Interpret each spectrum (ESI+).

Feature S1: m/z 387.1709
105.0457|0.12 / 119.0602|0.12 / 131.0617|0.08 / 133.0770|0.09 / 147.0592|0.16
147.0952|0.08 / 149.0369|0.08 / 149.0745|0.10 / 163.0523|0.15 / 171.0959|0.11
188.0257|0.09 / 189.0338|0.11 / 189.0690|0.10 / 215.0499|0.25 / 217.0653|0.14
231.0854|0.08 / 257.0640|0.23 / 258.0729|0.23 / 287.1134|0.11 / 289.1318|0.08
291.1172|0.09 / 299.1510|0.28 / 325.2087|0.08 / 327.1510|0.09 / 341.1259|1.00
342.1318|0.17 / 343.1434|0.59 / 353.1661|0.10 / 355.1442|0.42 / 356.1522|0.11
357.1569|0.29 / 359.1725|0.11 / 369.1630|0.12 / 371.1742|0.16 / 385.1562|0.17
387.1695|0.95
Best ion formula, uncertain: C24H23N2O3+. Another ion of the same compound would help confirm this. tR 1.1 min.

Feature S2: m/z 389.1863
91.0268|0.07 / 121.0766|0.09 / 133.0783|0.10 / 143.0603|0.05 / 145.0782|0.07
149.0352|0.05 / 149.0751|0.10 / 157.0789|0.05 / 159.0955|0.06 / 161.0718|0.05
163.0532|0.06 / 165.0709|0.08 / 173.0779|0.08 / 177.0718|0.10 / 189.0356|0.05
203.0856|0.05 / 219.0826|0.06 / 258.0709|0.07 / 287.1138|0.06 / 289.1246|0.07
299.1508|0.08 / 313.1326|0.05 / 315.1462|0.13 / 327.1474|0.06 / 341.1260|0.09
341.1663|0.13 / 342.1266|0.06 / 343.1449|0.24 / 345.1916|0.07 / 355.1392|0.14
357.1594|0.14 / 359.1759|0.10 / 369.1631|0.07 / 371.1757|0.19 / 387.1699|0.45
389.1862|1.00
Neutral losses: H2O to 371.1757, CH2O to 359.1759, CH4O to 357.1594, C2H6O to 343.1449. Formula: undetermined. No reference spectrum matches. tR 1.2 min.

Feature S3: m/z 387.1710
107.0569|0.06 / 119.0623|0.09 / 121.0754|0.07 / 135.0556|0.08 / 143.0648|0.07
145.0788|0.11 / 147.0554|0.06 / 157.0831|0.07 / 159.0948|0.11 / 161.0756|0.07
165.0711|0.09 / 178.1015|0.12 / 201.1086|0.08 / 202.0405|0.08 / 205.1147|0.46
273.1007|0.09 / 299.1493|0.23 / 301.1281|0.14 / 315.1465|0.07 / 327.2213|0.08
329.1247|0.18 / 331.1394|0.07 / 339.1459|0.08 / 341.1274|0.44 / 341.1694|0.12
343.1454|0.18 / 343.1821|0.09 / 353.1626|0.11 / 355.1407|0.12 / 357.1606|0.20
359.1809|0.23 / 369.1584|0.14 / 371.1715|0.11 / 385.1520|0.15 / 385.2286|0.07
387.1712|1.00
Best ion formula, uncertain: C24H23N2O3+. This scan alone may not settle the call. tR 1.0 min.

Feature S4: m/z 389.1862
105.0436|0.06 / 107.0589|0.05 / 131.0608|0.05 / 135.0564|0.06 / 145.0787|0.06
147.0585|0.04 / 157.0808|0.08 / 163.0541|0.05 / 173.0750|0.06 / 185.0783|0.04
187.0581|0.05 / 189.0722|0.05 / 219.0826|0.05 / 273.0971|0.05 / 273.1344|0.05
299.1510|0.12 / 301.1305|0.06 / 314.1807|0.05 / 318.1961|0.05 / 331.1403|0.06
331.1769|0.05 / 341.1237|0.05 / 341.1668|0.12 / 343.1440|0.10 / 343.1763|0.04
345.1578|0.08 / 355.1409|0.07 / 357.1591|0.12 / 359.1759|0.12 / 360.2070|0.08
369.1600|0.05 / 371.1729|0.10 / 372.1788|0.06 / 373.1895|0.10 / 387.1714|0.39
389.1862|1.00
Neutral losses: CH2O to 359.1759, CH4O to 357.1591, C2H6O to 343.1440. Formula candidates: C24H25N2O3+ (33% of fragment height). Top candidate: [M+H]+ of C24H24N2O3. If C24H25N2O3+: fragment formulas: 359.1759 C23H23N2O2+, 357.1591 C23H21N2O2+, 343.1440 C22H19N2O2+, 163.0541 C13H7+. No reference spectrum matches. tR 1.0 min.

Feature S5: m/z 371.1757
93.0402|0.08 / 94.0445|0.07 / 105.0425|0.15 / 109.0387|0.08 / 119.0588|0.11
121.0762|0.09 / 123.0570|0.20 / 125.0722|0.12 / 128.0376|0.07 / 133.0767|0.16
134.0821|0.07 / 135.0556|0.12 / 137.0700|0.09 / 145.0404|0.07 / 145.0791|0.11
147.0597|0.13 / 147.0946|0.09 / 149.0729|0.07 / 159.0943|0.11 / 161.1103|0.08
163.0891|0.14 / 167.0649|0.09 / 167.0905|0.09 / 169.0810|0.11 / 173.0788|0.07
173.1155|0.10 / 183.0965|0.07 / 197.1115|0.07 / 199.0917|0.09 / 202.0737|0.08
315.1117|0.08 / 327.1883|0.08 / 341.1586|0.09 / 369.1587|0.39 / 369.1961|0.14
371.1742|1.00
Neutral losses: C4H8 to 315.1117. Formula: undetermined. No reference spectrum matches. tR 1.1 min.

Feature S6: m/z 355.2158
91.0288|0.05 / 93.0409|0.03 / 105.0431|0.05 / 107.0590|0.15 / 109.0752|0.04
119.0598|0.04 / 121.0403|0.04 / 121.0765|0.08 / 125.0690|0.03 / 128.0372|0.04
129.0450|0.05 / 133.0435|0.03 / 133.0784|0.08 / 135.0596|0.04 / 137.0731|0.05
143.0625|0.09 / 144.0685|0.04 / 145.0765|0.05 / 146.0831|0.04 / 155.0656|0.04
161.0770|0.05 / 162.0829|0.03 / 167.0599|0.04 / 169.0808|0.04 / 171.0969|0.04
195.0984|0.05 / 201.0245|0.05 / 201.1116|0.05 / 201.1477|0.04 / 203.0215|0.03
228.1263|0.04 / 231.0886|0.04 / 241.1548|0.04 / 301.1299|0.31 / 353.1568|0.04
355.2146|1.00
Fragments with one fitting formula: 129.0450 C8H5N2+, 119.0598 C7H7N2+, 91.0288 C5H3N2+. Formula: undetermined. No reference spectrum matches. tR 1.1 min.

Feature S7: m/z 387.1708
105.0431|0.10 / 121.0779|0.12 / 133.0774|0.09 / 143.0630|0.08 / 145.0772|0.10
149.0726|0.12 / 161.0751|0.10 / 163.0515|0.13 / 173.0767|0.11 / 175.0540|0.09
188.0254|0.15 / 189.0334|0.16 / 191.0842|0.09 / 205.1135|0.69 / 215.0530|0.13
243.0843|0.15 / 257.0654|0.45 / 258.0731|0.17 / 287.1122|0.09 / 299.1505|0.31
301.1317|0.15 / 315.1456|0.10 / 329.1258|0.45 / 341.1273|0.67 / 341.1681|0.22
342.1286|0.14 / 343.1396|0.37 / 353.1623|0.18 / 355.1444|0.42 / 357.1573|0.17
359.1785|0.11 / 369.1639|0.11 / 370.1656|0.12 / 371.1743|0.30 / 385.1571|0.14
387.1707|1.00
Reads as calcium adduct ion (CaC18H30NO4Na+). (p = 0.61). tR 1.0 min.

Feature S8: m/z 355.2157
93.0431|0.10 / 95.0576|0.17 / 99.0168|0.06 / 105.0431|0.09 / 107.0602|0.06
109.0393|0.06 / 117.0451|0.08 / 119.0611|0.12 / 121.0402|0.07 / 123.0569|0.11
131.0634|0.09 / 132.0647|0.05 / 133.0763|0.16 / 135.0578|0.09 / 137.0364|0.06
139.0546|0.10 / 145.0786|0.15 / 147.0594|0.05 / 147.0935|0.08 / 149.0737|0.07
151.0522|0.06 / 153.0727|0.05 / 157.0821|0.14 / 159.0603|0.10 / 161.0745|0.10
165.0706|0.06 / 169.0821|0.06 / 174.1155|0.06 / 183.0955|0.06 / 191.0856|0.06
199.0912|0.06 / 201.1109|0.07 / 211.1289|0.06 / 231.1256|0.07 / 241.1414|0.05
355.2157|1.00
Fragments with one fitting formula: 139.0546 C11H7+, 117.0451 C7H5N2+, 109.0393 C5H5N2O+, 107.0602 C6H7N2+. Formula: undetermined. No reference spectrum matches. tR 0.9 min.

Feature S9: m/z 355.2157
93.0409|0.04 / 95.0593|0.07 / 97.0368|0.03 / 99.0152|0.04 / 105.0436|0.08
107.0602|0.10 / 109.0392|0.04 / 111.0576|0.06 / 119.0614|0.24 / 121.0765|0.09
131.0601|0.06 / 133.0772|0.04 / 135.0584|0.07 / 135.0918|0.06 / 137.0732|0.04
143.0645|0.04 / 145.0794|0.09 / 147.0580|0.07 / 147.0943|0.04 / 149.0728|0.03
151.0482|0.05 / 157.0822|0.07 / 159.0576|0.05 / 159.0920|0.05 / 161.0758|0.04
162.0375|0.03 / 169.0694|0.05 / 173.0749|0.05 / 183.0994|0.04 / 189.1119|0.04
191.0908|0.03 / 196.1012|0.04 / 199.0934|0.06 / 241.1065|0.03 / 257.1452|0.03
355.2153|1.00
Fragments with one fitting formula: 135.0918 C8H11N2+, 109.0392 C5H5N2O+, 107.0602 C6H7N2+. Formula: undetermined. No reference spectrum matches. tR 1.1 min.

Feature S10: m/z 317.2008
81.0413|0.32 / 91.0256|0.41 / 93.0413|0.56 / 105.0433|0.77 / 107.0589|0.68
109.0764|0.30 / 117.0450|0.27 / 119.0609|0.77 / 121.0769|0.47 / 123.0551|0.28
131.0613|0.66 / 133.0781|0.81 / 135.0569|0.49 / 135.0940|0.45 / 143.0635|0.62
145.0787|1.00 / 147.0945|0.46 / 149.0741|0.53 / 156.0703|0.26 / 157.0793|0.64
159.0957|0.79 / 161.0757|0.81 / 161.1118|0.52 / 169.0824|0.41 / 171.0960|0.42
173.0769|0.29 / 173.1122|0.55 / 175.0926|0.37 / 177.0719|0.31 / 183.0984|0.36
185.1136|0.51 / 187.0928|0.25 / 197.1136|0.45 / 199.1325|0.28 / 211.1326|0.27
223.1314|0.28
Fragments with one fitting formula: 119.0609 C7H7N2+, 117.0450 C7H5N2+, 109.0764 C6H9N2+. Formula: undetermined. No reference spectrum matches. tR 1.0 min.

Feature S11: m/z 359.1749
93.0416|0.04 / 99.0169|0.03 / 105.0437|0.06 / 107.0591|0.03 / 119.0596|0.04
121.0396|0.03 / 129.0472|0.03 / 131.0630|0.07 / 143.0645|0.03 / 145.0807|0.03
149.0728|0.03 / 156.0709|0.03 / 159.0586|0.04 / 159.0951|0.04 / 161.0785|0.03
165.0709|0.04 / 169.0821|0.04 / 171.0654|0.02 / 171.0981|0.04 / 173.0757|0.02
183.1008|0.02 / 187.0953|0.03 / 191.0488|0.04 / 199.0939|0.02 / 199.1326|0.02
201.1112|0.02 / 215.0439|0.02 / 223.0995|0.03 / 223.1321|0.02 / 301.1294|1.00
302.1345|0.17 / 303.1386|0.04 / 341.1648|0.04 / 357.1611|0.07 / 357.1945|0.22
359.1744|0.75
Reads as metal adduct ion. (p = 0.56). tR 1.1 min.

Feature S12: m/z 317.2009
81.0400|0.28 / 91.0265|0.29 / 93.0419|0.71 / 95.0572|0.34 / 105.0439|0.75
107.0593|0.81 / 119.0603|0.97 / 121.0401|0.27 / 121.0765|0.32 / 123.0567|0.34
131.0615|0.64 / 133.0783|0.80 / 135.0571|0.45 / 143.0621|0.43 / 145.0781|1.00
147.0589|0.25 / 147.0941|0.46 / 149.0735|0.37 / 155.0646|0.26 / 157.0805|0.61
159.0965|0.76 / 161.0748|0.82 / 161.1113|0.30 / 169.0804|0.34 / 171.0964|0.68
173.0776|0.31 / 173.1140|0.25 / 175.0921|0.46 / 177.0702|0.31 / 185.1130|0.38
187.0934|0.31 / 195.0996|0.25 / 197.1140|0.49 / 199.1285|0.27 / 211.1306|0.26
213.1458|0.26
Fragments with one fitting formula: 119.0603 C7H7N2+. Formula: undetermined. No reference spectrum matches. tR 1.1 min.

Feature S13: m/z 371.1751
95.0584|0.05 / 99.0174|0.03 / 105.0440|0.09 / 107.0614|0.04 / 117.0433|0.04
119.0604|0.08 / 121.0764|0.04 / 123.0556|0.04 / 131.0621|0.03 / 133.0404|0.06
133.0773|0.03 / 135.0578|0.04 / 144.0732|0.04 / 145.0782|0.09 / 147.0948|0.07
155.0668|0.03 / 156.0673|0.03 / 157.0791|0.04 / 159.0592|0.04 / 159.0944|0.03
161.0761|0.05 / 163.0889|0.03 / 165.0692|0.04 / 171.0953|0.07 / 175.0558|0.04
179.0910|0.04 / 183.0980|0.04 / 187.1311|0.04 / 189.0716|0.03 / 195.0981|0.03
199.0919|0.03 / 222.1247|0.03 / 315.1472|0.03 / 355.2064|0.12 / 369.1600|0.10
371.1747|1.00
Fragments with one fitting formula: 123.0556 C6H7N2O+, 119.0604 C7H7N2+. Formula: undetermined. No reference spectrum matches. tR 0.9 min.

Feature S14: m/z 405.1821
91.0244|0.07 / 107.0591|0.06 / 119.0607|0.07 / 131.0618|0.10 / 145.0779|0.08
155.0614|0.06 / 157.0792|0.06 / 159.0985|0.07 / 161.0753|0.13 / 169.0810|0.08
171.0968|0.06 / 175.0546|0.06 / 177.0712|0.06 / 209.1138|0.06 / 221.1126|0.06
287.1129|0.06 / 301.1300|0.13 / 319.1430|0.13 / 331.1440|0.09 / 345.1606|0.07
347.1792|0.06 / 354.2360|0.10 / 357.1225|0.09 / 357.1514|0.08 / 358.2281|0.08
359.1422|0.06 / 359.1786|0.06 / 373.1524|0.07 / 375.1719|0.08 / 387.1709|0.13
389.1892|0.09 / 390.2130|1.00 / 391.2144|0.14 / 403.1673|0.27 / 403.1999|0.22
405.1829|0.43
Best ion formula, uncertain: C24H25N2O4+. This scan alone may not settle the call. Some main peaks are unassigned, so the spectrum may be mixed. tR 0.9 min.

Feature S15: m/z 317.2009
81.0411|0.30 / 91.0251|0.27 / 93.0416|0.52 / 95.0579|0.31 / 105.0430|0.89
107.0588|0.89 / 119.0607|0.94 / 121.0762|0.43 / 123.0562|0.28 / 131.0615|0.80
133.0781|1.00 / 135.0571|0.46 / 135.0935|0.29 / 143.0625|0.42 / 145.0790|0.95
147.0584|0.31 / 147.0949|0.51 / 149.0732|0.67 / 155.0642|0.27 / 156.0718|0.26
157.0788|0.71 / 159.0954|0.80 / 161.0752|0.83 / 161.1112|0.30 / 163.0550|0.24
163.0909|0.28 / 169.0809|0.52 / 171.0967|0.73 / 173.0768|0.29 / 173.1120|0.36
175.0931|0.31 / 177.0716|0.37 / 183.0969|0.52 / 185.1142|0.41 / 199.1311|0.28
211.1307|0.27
Fragments with one fitting formula: 119.0607 C7H7N2+. Formula: undetermined. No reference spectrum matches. tR 1.0 min.

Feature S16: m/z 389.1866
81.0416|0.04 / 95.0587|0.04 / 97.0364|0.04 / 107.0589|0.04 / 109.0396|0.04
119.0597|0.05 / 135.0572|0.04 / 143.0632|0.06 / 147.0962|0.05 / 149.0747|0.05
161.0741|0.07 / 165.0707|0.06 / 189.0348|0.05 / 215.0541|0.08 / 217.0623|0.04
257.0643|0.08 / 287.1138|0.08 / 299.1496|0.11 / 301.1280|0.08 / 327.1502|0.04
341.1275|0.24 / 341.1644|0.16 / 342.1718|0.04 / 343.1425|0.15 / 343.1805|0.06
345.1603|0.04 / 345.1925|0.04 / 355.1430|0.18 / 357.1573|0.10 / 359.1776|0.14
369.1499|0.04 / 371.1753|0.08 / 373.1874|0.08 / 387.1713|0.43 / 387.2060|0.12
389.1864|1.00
Neutral losses: H2O to 371.1753, CH2O2 to 343.1805. Fragments with one fitting formula: 109.0396 C5H5N2O+. Formula: undetermined. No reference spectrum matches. tR 1.1 min.

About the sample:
Species: Sarcophyton glaucum
Instrument: maXis
Preparation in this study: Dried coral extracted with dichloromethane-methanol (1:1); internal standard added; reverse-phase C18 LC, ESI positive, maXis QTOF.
Run details: latitude and longitude as deposited: 7.21 N, 134.38 E; material: soft coral tissue, dried; genotype: clade D; method: C18 reverse phase, ESI positive, maXis; extract: dichloromethane-methanol (1:1)
Dataset: Sarcophyton coral samples from Palau
MassIVE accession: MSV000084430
